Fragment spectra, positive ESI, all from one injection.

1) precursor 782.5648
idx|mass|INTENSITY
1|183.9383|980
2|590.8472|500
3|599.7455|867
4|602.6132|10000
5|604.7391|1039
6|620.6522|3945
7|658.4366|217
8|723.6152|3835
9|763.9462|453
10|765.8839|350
Ion formula probably C44H81NO8P+. Much of the strong signal is not assigned to this ion. RT = 71.7 min

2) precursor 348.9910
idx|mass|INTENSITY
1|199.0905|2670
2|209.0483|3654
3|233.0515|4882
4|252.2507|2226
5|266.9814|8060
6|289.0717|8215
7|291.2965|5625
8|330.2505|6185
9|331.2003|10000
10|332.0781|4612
No confident match or formula. RT = 85.3 min

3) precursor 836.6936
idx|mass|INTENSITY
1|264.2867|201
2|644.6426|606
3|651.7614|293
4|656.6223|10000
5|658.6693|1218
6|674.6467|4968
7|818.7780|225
Ion formula probably C50H94NO8+. Confidence 0.68. RT = 62.6 min.
Peak assignments: 656.6223 = C48H80+•

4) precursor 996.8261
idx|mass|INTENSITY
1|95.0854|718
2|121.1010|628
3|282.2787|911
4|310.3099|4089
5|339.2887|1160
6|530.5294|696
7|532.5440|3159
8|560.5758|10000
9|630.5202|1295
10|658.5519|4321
Fragments with one fitting formula: 121.1010 C9H13+, 95.0854 C7H11+. RT = 67.9 min

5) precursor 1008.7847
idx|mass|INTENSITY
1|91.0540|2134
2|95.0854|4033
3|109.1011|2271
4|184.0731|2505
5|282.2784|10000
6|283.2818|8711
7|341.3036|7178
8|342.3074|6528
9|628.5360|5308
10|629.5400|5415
Fragments with one fitting formula: 109.1011 C8H13+, 95.0854 C7H11+, 91.0540 C7H7+. Possible markers: 91.0540 (benzyl or tropylium). RT = 64.8 min

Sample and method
Organism or sample type: Mus musculus
Instrument: LTQ Orbitrap Velos
Run details: extract: MPLEx chloroform/methanol, lipid phase; strain: C57BL/6J; time: 6 days; treatment: West Nile virus E218A mutant; material: brain cortex; method: LC-MS/MS lipidomics, positive mode, C18 150 mm
Study: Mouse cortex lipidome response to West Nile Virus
Tags: omics, lipidomics, WNV
